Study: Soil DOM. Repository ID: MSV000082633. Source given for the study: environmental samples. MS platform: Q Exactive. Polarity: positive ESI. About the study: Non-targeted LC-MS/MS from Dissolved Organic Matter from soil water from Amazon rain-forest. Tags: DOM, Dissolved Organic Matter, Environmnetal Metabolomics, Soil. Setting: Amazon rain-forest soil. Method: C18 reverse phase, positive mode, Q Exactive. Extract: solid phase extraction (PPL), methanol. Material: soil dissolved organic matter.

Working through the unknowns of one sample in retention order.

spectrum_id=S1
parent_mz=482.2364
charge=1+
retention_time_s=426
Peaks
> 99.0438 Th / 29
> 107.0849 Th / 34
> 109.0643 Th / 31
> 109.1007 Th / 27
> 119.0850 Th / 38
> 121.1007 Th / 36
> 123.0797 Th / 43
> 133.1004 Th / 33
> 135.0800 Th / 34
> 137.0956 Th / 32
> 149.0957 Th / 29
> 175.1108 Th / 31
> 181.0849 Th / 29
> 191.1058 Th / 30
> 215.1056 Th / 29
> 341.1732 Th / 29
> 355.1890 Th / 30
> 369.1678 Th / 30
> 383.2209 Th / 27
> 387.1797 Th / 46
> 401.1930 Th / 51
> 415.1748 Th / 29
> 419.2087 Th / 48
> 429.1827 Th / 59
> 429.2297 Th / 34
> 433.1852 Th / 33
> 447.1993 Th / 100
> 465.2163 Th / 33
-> Low-mass fragments fit 149.0957 C10H13O+, 137.0956 C9H13O+, 135.0800 C9H11O+, 133.1004 C10H13+, 123.0797 C8H11O+, 121.1007 C9H13+, 119.0850 C9H11+, 109.1007 C8H13+, 109.0643 C7H9O+, 107.0849 C8H11+, 99.0438 C5H7O2+.

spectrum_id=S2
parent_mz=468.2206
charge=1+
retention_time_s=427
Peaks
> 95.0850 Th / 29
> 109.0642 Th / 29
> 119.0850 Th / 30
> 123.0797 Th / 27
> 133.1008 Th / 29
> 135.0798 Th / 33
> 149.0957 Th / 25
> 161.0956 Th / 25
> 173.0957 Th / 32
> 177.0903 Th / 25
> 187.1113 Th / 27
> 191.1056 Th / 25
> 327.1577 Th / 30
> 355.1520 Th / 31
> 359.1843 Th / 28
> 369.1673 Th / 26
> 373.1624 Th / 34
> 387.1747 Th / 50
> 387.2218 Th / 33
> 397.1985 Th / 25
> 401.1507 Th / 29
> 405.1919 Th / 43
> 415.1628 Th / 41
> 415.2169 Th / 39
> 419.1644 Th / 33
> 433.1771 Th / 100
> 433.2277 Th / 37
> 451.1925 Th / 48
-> Low-mass fragments fit 149.0957 C10H13O+, 135.0798 C9H11O+, 133.1008 C10H13+, 123.0797 C8H11O+, 119.0850 C9H11+, 109.0642 C7H9O+, 95.0850 C7H11+.

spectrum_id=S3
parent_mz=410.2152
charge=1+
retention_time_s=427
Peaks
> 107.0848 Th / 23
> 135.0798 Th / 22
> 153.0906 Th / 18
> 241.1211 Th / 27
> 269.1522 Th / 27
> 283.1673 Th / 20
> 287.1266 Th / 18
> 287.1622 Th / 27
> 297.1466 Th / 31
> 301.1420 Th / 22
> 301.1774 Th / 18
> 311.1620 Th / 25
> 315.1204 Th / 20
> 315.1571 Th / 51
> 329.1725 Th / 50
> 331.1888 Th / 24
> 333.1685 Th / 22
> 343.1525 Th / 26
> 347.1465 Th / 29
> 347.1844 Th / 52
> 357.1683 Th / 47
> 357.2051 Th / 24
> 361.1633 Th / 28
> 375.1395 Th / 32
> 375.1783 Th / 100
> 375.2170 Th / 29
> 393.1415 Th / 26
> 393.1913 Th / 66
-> Low-mass fragments fit 135.0798 C9H11O+, 107.0848 C8H11+.

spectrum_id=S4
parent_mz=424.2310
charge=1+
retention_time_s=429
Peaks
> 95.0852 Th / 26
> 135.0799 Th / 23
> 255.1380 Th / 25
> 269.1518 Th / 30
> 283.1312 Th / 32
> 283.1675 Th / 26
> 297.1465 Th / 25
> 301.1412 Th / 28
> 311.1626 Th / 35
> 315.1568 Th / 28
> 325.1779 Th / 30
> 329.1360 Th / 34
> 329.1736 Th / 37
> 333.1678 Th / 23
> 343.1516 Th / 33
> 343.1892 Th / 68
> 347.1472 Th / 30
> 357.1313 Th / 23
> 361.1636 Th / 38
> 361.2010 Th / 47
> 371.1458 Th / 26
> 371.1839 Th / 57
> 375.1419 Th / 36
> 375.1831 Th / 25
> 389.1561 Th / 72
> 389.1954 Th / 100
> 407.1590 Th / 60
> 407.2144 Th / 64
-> Low-mass fragments fit 135.0799 C9H11O+, 95.0852 C7H11+.

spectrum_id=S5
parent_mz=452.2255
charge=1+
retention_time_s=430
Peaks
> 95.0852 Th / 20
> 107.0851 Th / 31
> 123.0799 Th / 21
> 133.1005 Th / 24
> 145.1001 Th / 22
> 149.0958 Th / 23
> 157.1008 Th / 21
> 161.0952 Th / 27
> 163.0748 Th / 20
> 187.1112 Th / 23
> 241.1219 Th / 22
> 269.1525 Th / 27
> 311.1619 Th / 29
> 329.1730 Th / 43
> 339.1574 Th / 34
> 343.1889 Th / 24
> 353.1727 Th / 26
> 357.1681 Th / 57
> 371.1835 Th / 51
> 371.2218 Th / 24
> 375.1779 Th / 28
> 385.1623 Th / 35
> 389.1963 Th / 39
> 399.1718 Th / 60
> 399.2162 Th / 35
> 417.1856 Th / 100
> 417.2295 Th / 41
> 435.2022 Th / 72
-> Low-mass fragments fit 157.1008 C12H13+, 149.0958 C10H13O+, 145.1001 C11H13+, 133.1005 C10H13+, 123.0799 C8H11O+, 107.0851 C8H11+, 95.0852 C7H11+.

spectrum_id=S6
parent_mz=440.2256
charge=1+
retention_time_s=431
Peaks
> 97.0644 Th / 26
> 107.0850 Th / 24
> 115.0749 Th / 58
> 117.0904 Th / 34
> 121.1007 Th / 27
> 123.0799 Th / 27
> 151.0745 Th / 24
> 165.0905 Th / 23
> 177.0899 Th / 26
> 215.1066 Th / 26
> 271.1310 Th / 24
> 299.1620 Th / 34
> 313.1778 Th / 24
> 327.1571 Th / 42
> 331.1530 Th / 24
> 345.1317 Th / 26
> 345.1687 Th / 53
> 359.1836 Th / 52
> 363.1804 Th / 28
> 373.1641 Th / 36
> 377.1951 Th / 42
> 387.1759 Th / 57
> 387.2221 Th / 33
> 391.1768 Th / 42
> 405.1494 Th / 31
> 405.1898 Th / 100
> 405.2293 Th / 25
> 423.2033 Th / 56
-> Low-mass fragments fit 123.0799 C8H11O+, 121.1007 C9H13+, 117.0904 C6H13O2+, 115.0749 C6H11O2+, 107.0850 C8H11+, 97.0644 C6H9O+.

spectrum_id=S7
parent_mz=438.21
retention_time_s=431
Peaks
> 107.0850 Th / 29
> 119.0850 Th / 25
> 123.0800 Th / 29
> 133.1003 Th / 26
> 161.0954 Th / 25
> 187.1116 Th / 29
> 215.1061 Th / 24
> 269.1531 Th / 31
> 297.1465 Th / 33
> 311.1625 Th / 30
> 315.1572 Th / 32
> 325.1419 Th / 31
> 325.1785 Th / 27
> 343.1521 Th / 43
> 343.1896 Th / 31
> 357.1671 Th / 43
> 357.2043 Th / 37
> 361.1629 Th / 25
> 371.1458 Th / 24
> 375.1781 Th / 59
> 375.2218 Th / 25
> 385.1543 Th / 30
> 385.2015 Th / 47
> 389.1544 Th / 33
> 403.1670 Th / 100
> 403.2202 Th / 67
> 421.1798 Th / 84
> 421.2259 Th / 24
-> Low-mass fragments fit 133.1003 C10H13+, 123.0800 C8H11O+, 119.0850 C9H11+, 107.0850 C8H11+.

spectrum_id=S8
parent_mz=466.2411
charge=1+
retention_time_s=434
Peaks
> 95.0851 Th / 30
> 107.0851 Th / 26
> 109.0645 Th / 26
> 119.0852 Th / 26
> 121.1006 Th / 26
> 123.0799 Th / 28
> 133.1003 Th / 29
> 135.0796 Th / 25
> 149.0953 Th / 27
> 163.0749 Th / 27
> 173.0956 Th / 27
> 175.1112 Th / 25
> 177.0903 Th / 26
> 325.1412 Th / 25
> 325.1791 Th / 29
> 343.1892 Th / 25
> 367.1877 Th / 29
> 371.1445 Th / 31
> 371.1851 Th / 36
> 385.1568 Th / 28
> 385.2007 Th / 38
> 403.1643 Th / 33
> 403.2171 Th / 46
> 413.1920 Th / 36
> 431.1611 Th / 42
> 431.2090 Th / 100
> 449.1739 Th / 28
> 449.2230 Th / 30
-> Low-mass fragments fit 149.0953 C10H13O+, 133.1003 C10H13+, 123.0799 C8H11O+, 121.1006 C9H13+, 119.0852 C9H11+, 109.0645 C7H9O+, 107.0851 C8H11+, 95.0851 C7H11+.

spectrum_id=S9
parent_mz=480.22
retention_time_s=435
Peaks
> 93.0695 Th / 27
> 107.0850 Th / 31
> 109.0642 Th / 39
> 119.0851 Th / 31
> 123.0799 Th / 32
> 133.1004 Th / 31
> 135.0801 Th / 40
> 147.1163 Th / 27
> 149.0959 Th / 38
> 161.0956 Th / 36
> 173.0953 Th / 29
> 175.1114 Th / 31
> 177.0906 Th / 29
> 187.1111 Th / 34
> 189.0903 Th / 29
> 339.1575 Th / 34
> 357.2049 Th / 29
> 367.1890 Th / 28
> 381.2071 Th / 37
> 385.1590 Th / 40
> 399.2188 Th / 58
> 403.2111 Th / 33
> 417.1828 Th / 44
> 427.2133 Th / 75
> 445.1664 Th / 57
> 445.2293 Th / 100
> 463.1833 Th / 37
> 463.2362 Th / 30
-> Low-mass fragments fit 149.0959 C10H13O+, 147.1163 C11H15+, 135.0801 C9H11O+, 133.1004 C10H13+, 123.0799 C8H11O+, 119.0851 C9H11+, 109.0642 C7H9O+, 107.0850 C8H11+, 93.0695 C7H9+.

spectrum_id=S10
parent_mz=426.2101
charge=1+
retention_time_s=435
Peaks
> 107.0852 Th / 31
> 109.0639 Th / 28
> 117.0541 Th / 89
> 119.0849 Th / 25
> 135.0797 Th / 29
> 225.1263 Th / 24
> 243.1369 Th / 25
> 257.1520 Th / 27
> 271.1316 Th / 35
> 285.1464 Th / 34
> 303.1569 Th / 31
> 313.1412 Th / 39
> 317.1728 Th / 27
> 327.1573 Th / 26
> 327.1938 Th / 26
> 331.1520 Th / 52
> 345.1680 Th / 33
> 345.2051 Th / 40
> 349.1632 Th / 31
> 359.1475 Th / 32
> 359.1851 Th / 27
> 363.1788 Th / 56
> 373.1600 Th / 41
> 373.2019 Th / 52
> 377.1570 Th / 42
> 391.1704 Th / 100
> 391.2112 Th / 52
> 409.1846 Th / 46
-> Low-mass fragments fit 135.0797 C9H11O+, 119.0849 C9H11+, 117.0541 C5H9O3+, 107.0852 C8H11+.

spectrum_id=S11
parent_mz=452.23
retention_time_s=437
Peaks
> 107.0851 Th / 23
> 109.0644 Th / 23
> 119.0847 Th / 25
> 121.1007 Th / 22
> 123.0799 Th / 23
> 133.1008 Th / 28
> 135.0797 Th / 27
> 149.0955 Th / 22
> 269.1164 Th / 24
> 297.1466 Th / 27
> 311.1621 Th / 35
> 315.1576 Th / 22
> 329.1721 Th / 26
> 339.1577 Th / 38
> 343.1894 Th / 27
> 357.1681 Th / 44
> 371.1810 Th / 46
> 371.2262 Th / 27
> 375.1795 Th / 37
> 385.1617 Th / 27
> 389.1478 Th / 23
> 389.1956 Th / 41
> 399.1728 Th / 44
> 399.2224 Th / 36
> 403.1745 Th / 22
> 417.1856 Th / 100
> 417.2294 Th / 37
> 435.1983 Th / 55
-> Low-mass fragments fit 149.0955 C10H13O+, 135.0797 C9H11O+, 133.1008 C10H13+, 123.0799 C8H11O+, 121.1007 C9H13+, 119.0847 C9H11+, 109.0644 C7H9O+, 107.0851 C8H11+.

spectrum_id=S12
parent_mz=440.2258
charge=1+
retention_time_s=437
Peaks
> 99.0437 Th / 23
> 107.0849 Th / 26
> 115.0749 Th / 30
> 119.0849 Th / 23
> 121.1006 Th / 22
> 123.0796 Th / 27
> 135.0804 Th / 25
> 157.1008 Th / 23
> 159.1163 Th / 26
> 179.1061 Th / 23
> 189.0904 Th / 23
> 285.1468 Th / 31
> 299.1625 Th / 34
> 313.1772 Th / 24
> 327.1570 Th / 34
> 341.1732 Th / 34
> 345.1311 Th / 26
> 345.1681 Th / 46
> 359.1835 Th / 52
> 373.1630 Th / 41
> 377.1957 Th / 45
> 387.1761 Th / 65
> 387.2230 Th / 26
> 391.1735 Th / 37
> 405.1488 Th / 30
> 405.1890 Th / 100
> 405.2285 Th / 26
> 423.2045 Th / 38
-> Low-mass fragments fit 159.1163 C12H15+, 157.1008 C12H13+, 135.0804 C9H11O+, 121.1006 C9H13+, 119.0849 C9H11+, 115.0749 C6H11O2+, 107.0849 C8H11+, 99.0437 C5H7O2+.

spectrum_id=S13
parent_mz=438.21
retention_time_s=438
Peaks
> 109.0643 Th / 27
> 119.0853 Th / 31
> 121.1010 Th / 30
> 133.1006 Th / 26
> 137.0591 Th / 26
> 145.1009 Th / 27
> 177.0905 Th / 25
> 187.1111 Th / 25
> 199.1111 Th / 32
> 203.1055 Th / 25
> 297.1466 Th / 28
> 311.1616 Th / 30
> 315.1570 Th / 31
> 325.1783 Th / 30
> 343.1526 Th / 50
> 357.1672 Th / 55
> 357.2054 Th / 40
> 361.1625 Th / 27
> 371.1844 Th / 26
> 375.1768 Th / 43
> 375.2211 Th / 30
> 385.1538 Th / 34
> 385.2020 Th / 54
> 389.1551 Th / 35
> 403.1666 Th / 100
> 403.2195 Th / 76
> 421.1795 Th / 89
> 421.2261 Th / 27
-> Low-mass fragments fit 145.1009 C11H13+, 133.1006 C10H13+, 121.1010 C9H13+, 119.0853 C9H11+, 109.0643 C7H9O+.

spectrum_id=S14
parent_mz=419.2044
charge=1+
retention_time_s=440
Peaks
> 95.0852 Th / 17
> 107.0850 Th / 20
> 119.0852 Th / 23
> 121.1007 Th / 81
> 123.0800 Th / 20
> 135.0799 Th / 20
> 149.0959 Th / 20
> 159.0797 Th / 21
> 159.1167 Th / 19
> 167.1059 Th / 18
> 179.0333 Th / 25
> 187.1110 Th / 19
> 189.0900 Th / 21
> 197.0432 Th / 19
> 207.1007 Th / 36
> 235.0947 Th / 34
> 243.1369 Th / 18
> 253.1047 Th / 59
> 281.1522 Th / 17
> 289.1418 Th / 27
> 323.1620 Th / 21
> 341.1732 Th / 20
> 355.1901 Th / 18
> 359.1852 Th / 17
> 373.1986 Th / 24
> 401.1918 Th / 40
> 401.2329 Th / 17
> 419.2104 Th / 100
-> Low-mass fragments fit 159.1167 C12H15+, 149.0959 C10H13O+, 135.0799 C9H11O+, 123.0800 C8H11O+, 121.1007 C9H13+, 119.0852 C9H11+, 107.0850 C8H11+, 95.0852 C7H11+.

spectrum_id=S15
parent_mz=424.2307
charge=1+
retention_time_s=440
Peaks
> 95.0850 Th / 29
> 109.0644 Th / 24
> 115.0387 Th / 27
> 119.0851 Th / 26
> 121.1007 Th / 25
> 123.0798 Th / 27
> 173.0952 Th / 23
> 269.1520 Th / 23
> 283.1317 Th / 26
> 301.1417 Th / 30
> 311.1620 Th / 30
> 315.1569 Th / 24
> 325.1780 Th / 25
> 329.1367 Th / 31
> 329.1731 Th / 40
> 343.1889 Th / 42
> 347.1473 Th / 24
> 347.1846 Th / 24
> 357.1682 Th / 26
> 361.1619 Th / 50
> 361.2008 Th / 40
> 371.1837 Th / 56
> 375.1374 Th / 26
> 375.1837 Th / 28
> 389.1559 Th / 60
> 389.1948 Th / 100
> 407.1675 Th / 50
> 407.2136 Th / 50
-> Low-mass fragments fit 123.0798 C8H11O+, 121.1007 C9H13+, 119.0851 C9H11+, 115.0387 C5H7O3+, 109.0644 C7H9O+, 95.0850 C7H11+.
